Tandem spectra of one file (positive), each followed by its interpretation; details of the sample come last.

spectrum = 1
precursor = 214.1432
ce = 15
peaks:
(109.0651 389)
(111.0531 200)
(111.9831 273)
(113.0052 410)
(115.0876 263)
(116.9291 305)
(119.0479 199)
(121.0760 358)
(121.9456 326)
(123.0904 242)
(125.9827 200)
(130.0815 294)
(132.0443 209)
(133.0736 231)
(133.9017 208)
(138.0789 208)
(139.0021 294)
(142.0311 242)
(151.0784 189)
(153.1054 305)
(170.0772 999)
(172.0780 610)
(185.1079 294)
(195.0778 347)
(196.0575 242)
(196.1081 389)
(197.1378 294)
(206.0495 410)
Ion formula probably C11H20NO3+. This scan alone may not settle the call. Much of the strong signal is not assigned to this ion. Retention time: 101 s.

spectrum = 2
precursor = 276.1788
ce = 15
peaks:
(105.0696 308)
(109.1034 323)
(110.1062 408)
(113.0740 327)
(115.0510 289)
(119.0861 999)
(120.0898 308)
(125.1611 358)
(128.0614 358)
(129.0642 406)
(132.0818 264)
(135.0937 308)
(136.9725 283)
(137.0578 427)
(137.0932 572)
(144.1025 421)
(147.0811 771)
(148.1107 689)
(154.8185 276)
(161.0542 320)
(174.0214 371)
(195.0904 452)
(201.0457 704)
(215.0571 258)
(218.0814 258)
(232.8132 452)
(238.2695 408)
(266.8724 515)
Ion formula probably C13H26NO5+. This scan alone may not settle the call. Much of the strong signal is not assigned to this ion. Retention time: 144 s.

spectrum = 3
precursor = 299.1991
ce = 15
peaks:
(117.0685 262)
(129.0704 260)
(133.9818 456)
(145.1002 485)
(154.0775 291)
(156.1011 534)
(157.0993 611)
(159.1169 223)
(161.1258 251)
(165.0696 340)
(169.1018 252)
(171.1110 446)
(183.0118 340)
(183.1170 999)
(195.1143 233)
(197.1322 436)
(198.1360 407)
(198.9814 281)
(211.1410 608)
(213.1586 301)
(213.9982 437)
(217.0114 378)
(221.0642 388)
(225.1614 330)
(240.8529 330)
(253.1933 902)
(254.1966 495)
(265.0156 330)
Ion formula C20H27O2+; adduct and structure open. This scan alone may not settle the call. Much of the strong signal is not assigned to this ion. Retention time: 315 s.

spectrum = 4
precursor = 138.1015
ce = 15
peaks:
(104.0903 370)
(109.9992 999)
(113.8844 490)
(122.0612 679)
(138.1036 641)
Ion formula probably C7H12N3+. This scan alone may not settle the call. Much of the strong signal is not assigned to this ion. The spectrum may be mixed. Retention time: 752 s.

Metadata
Instrument: Waters SYNAPT G2-S
